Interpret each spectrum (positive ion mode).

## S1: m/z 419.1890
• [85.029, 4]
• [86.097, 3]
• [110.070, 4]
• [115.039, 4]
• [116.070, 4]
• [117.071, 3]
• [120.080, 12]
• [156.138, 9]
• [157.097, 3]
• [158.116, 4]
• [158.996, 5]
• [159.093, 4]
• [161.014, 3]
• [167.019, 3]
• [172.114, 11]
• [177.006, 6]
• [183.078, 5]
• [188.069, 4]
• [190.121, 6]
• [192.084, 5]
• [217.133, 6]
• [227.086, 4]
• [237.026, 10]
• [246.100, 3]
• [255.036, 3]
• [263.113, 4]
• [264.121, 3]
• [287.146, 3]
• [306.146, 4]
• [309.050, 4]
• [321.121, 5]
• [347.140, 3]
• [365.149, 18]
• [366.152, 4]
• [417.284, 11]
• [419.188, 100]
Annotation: Fragments with one fitting formula: 157.097 C7H13N2O2+, 156.138 C9H18NO+, 120.080 C8H10N+, 116.070 C5H10NO2+, 115.039 C5H7O3+, 85.029 C4H5O2+. Commonly read as 120.080 (phenylalanine immonium), though other structures fit. No formula scored well. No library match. tR 3.3 min.

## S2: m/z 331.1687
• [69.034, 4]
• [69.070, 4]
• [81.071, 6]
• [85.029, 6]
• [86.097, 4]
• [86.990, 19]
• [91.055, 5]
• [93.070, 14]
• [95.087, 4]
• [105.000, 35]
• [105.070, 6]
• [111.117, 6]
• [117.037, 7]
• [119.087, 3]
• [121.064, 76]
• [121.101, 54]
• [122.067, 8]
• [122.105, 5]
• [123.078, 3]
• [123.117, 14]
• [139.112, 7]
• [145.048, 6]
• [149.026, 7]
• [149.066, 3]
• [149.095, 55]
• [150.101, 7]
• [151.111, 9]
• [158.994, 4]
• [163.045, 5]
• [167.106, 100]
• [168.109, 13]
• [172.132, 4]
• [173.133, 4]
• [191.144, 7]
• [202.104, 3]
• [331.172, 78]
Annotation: Formula candidates: C23H23O2+ (score 0.79, explains 65%). If C23H23O2+: fragments: 167.106 C10H15O2+, 151.111 C10H15O+, 149.095 C10H13O+, 139.112 C9H15O+, 123.117 C9H15+, 121.101 C9H13+, 121.064 C8H9O+, 111.117 C8H15+, 105.070 C8H9+, 93.070 C7H9+, 91.055 C7H7+, 85.029 C4H5O2+, 81.071 C6H9+. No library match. tR 3.3 min.

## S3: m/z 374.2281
• [72.082, 7]
• [84.045, 6] "C4H6NO+"
• [84.960, 8]
• [86.097, 100] "C5H12N+"
• [87.101, 4]
• [102.055, 13] "C4H8NO2+"
• [109.101, 6] "C8H13+"
• [116.071, 8] "C5H10NO2+"
• [120.081, 11] "C8H10N+"
• [123.044, 4]
• [129.102, 49] "C6H13N2O+"
• [130.066, 7] "C9H8N+"
• [130.106, 5]
• [131.000, 6]
• [131.115, 5]
• [132.102, 17] "C6H14NO2+"
• [135.118, 5]
• [137.011, 4]
• [146.993, 4] "C4H3O6+"
• [147.042, 4]
• [150.093, 6]
• [157.097, 12] "C7H13N2O2+"
• [157.133, 4] "C8H17N2O+"
• [158.998, 6]
• [168.102, 5] "C9H14NO2+"
• [177.006, 8]
• [186.112, 12] "C9H16NO3+ loss of C8H16N2O3"
• [193.156, 4]
• [197.128, 37] "C10H17N2O2+ loss of C7H15NO4"
• [215.137, 22]
• [217.154, 13] "C10H21N2O3+ loss of C7H11NO3"
• [229.073, 10]
• [242.152, 8]
• [243.133, 27] "C11H19N2O4+ loss of C6H13NO2"
• [247.086, 15]
• [265.095, 4]
Annotation: Likely formula C17H31N3O6 ([M+H]+, ion C17H32N3O6+). Confidence 0.78. tR 3.1 min.
Candidates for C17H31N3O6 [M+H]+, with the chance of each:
- 0.12 Leu-Glu-Ile, CCC(C)C(NC(=O)C(CCC(=O)O)NC(=O)C(N)CC(C)C)C(=O)O
- 0.11 Ile-Glu-Ile, CCC(C)C(N)C(=O)NC(CCC(=O)O)C(=O)NC(C(=O)O)C(C)CC
- 0.09 Leu-Glu-Leu, CC(C)CC(N)C(=O)NC(CCC(=O)O)C(=O)NC(CC(C)C)C(=O)O
- 0.08 Ile-Glu-Leu, CCC(C)C(N)C(=O)NC(CCC(=O)O)C(=O)NC(CC(C)C)C(=O)O
- 0.60 not listed

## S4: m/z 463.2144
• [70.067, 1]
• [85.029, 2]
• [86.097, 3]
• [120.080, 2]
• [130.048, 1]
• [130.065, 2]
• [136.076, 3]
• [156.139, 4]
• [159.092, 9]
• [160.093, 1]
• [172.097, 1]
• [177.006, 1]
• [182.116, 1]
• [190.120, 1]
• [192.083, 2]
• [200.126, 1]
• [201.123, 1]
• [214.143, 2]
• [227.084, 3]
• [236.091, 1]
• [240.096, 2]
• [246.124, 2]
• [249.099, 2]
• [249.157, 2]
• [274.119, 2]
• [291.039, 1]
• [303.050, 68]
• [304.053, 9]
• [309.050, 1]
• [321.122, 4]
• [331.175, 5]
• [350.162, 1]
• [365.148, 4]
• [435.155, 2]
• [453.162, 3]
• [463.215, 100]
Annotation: Ion formula C19H36NaO11+; adduct and structure open. This scan alone may not settle the call. tR 3.3 min.

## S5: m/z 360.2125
• [72.079, 2]
• [86.097, 43] "C5H12N+"
• [87.100, 3]
• [88.040, 4] "C3H6NO2+"
• [98.023, 2]
• [100.039, 3]
• [113.106, 3]
• [116.070, 2]
• [120.081, 4] "C8H10N+"
• [128.070, 5] "C6H10NO2+"
• [129.103, 2]
• [130.064, 2]
• [132.102, 8] "C6H14NO2+"
• [138.091, 5] "C8H12NO+"
• [141.102, 17] "C7H13N2O+"
• [142.085, 4]
• [155.117, 2]
• [156.102, 19] "C8H14NO2+"
• [157.103, 2]
• [158.081, 5] "C7H12NO3+"
• [158.098, 4]
• [166.084, 3]
• [167.112, 2]
• [171.148, 3]
• [183.113, 12] "C9H15N2O2+ loss of C7H15NO4"
• [184.098, 5]
• [199.145, 1]
• [200.129, 3]
• [201.123, 100] "C9H17N2O3+ loss of C7H13NO3"
• [202.126, 11]
• [212.092, 2]
• [214.144, 13] "C11H20NO3+ loss of C5H10N2O3"
• [215.141, 4]
• [229.117, 3]
• [245.184, 2]
• [247.129, 5] "C10H19N2O5+ loss of C6H11NO"
Annotation: [M+H]+ of C16H29N3O6; a weak lead is Asp-Leu-Ile, CCC(C)C(NC(=O)C(CC(C)C)NC(=O)C(N)CC(=O)O)C(=O)O or something close to it. Likely class: Polypeptides. Confidence 0.51. tR 3.1 min.
Candidates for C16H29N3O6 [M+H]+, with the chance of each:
- 0.11 Asp-Ile-Ile, CCC(C)C(NC(=O)C(NC(=O)C(N)CC(=O)O)C(C)CC)C(=O)O
- 0.08 Asp-Leu-Ile, CCC(C)C(NC(=O)C(CC(C)C)NC(=O)C(N)CC(=O)O)C(=O)O
- 0.07 Asp-Leu-Leu, CC(C)CC(NC(=O)C(CC(C)C)NC(=O)C(N)CC(=O)O)C(=O)O
- 0.07 Asp-Ile-Leu, CCC(C)C(NC(=O)C(N)CC(=O)O)C(=O)NC(CC(C)C)C(=O)O
- 0.67 not listed

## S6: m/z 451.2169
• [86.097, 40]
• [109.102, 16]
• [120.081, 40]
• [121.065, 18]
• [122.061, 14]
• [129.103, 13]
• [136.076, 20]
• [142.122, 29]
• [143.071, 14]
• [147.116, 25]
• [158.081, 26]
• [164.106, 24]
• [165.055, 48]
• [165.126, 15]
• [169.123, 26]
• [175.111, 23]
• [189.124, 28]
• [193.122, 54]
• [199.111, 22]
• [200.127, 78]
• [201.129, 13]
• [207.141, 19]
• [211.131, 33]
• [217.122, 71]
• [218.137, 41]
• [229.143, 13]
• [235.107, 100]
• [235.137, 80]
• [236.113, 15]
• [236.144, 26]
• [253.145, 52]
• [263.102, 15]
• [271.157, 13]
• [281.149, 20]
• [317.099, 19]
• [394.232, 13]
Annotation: Fragments with one fitting formula: 158.081 C7H12NO3+, 147.116 C11H15+, 143.071 C7H11O3+, 136.076 C8H10NO+, 129.103 C6H13N2O+, 121.065 C8H9O+, 120.081 C8H10N+, 86.097 C5H12N+. Commonly read as 136.076 (tyrosine immonium), 120.081 (phenylalanine immonium), 86.097 (leucine or isoleucine immonium), though other structures fit. No formula scored well. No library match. tR 3.1 min.

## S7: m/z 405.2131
• [86.097, 18] "C5H12N+"
• [87.100, 2]
• [115.049, 3]
• [120.081, 1]
• [130.065, 3]
• [130.085, 2]
• [132.080, 5] "C9H10N+"
• [144.081, 3]
• [146.059, 13] "C9H8NO+"
• [147.063, 1]
• [156.140, 1]
• [159.091, 15] "C10H11N2+"
• [160.094, 2]
• [161.097, 2]
• [165.089, 1]
• [170.060, 2]
• [173.128, 9] "C8H17N2O2+"
• [187.086, 2]
• [188.070, 100] "C11H10NO2+"
• [189.074, 11]
• [201.123, 3]
• [204.042, 1]
• [205.097, 40] "C11H13N2O2+"
• [206.101, 5]
• [211.087, 1]
• [245.090, 2]
• [246.124, 8] "C13H16N3O2+ loss of C7H13NO3"
• [247.126, 2]
• [274.119, 3]
• [292.128, 25] "C14H18N3O4+ loss of C6H11NO"
• [293.131, 3]
Annotation: [M+H]+ of C20H28N4O5; a weak lead is CCC(C)C(N)C(=O)NC(CO)C(=O)NC(Cc1c[nH]c2ccccc12)C(=O)O or something close to it. Likely class: Polypeptides. Confidence 0.53. tR 3.2 min.
Candidates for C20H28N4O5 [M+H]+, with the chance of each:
- 0.07 CCC(C)C(N)C(=O)NC(CO)C(=O)NC(Cc1c[nH]c2ccccc12)C(=O)O
- 0.05 CC(C)CC(N)C(=O)NC(CO)C(=O)NC(Cc1c[nH]c2ccccc12)C(=O)O
- 0.88 not listed

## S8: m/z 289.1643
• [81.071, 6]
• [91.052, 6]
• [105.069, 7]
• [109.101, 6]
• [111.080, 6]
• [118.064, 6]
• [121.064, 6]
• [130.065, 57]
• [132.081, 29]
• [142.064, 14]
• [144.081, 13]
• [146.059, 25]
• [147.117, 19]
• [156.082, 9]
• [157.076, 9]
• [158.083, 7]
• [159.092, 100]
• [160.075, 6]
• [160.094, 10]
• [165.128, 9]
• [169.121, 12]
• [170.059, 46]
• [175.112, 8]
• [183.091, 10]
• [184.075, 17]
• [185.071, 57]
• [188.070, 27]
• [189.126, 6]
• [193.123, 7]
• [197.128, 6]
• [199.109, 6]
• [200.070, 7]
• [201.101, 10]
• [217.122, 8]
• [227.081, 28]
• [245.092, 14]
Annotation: Ion formula probably C14H25O6+. Another ion of the same compound would help confirm this. Much of the strong signal is not assigned to this ion. tR 3.1 min.

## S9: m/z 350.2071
• [81.070, 7] "C6H9+"
• [84.081, 8] "C5H10N+"
• [86.097, 6] "C5H12N+"
• [99.045, 9]
• [101.023, 6] "C4H5O3+"
• [102.093, 7]
• [110.096, 3]
• [115.038, 6]
• [120.080, 40] "C8H10N+"
• [121.084, 7]
• [123.116, 30] "C9H15+"
• [124.119, 2]
• [136.074, 3]
• [140.141, 4]
• [143.094, 19]
• [145.049, 49] "C6H9O4+"
• [146.096, 9] "C10H12N+"
• [155.116, 5]
• [156.102, 6] "C8H14NO2+ loss of C10H14N2O2"
• [159.065, 18] "C7H11O4+ loss of C11H17N3"
• [162.080, 4]
• [166.085, 6] "C9H12NO2+ loss of C9H16N2O2"
• [184.134, 4]
• [202.107, 100] "C9H16NO4+ loss of C9H12N2"
• [203.110, 14]
• [203.141, 3]
• [216.123, 33] "C10H18NO4+ loss of C8H10N2"
• [217.128, 3]
• [219.150, 6] "C13H19N2O+ loss of C5H9NO3"
• [228.121, 9]
• [242.135, 2]
• [243.146, 5]
• [245.149, 3]
• [250.152, 2]
• [284.184, 3]
• [324.210, 3]
Annotation: Likely formula C18H27N3O4 ([M+H]+, ion C18H28N3O4+). This scan alone may not settle the call. Confidence 0.78. tR 3.2 min.

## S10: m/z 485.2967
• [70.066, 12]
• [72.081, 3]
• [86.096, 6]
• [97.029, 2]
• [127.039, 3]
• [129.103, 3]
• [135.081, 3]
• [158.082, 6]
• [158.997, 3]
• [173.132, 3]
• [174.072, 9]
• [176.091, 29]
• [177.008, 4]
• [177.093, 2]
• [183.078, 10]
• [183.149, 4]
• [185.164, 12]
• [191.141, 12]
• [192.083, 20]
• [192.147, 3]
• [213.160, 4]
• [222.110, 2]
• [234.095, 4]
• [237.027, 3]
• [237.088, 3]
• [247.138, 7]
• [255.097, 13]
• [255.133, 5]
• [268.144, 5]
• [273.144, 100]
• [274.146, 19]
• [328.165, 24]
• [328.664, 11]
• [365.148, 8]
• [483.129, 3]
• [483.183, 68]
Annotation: Fragments with one fitting formula: 158.082 C7H12NO3+, 86.096 C5H12N+. No formula scored well. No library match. tR 3.3 min.

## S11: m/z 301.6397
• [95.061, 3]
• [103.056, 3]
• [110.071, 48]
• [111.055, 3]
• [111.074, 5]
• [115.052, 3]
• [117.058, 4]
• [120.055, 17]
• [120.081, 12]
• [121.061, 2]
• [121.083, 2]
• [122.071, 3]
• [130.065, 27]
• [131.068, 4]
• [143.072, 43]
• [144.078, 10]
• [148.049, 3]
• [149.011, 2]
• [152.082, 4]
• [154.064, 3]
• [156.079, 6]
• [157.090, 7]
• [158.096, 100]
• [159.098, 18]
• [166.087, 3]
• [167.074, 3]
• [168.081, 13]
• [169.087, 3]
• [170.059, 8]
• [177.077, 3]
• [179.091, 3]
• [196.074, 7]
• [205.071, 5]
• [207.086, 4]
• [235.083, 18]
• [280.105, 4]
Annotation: No formula scored well. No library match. tR 3.2 min.

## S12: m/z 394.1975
• [86.097, 5] "C5H12N+"
• [88.041, 3]
• [91.055, 2]
• [103.054, 2]
• [120.080, 100] "C8H10N+"
• [121.083, 8]
• [130.064, 24] "C9H8N+"
• [131.069, 2]
• [132.102, 4]
• [141.100, 1]
• [144.081, 5] "C10H10N+"
• [155.116, 1]
• [166.086, 1]
• [172.076, 8] "C11H10NO+"
• [173.079, 1]
• [175.086, 33] "C10H11N2O+"
• [176.090, 4]
• [189.103, 2]
• [190.085, 24] "C11H12NO2+"
• [191.089, 2]
• [194.116, 1]
• [200.070, 3]
• [200.135, 3]
• [217.097, 10] "C12H13N2O2+ loss of C7H15NO4"
• [218.080, 7] "C12H12NO3+ loss of C7H16N2O3"
• [235.107, 90] "C12H15N2O3+ loss of C7H13NO3"
• [236.109, 13]
• [237.115, 2]
• [263.101, 2]
• [279.169, 6] "C15H23N2O3+ loss of C4H5NO3"
Annotation: Likely formula C19H27N3O6 ([M+H]+, ion C19H28N3O6+). Likely class: Polypeptides. Confidence 0.98. tR 3.3 min.
Candidates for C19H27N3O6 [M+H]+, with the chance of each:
- 0.30 Asp-Phe-Leu, CC(C)CC(NC(=O)C(Cc1ccccc1)NC(=O)C(N)CC(=O)O)C(=O)O
- 0.18 Asp-Phe-Ile, CCC(C)C(NC(=O)C(Cc1ccccc1)NC(=O)C(N)CC(=O)O)C(=O)O
- 0.52 not listed

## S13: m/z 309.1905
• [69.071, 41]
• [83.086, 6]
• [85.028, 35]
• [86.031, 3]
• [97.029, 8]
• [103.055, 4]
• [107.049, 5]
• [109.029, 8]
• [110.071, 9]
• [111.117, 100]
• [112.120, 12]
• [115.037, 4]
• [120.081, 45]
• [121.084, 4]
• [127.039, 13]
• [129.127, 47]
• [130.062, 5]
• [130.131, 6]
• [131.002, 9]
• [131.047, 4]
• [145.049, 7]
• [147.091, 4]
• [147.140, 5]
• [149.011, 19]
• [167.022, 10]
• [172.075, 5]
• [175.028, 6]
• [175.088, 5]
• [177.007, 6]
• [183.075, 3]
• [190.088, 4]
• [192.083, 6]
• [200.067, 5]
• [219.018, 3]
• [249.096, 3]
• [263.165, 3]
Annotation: Neutral losses: C6H12O6 to 129.127. Fragments with one fitting formula: 111.117 C8H15+, 110.071 C5H8N3+, 109.029 C6H5O2+, 85.028 C4H5O2+, 83.086 C6H11+. No formula scored well. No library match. tR 3.2 min.

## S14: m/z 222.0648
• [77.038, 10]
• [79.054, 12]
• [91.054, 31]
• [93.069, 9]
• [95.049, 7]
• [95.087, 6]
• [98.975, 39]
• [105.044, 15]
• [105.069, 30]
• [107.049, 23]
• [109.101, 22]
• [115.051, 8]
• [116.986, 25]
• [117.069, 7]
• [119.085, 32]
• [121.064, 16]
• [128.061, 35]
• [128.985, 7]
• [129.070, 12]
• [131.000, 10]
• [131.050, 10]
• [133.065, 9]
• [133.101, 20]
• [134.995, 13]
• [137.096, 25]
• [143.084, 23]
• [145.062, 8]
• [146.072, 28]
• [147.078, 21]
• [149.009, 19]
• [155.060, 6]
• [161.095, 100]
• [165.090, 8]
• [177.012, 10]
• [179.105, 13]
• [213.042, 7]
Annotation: Fragments with one fitting formula: 129.070 C10H9+, 105.044 C6H5N2+, 91.054 C7H7+, 79.054 C6H7+, 77.038 C6H5+. Commonly read as 91.054 (benzyl or tropylium), though other structures fit. No formula scored well. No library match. tR 3.2 min.

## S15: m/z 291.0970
• [115.054, 3]
• [118.065, 8] "C8H8N+ loss of C6H7NO5"
• [130.065, 62] "C9H8N+ loss of C5H7NO5"
• [131.069, 5]
• [132.080, 29] "C9H10N+ loss of C5H5NO5"
• [133.084, 3]
• [142.065, 13] "C10H8N+ loss of C4H7NO5"
• [143.071, 4]
• [144.080, 8] "C10H10N+ loss of C4H5NO5"
• [146.060, 24] "C9H8NO+ loss of C5H7NO4"
• [147.064, 2]
• [156.080, 3]
• [157.076, 8] "C10H9N2+ loss of C4H6O5"
• [158.063, 2]
• [158.083, 9]
• [159.091, 100] "C10H11N2+ loss of C4H4O5"
• [160.076, 7] "C10H10NO+ loss of C4H5NO4"
• [160.094, 11]
• [167.060, 3]
• [169.076, 2]
• [170.059, 34] "C11H8NO+ loss of C3H7NO4"
• [171.063, 5]
• [181.076, 2]
• [183.091, 4]
• [184.075, 10] "C12H10NO+ loss of C2H5NO4"
• [185.070, 50] "C11H9N2O+ loss of C3H6O4"
• [186.074, 6]
• [187.084, 2]
• [188.070, 30] "C11H10NO2+ loss of C3H5NO3"
• [189.074, 2]
• [200.070, 9] "C12H10NO2+ loss of C2H5NO3"
• [201.101, 6] "C12H13N2O+ loss of C2H2O4"
• [227.081, 19] "C13H11N2O2+ loss of CH2O2 + H2O"
• [228.083, 2]
• [231.076, 2]
• [245.091, 10] "C13H13N2O3+ loss of CH2O2"
Annotation: [M+H]+ of C14H14N2O5; best candidate, uncertain: Malonyltryptophan, O=C(O)CC(=O)NC(Cc1c[nH]c2ccccc12)C(=O)O. Likely class: Carboxylic acids and derivatives. Confidence 0.67. tR 3.1 min.
Candidates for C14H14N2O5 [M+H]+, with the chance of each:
- 0.67 Malonyltryptophan, O=C(O)CC(=O)NC(Cc1c[nH]c2ccccc12)C(=O)O
- 0.33 not listed

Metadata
Source given for the study: food metagenome
MS platform: maXis
Sample metadata: material: supernatant from fermenting juice; time: day 21 of fermentation; strain: apple variety Ribston Pippen; method: C18 reverse phase, positive ESI, maXis Impact HD; latitude and longitude as deposited: 33.07 N, 116.59 W; extract: methanol
Data set: GFOP - Food - Plate1-26;28
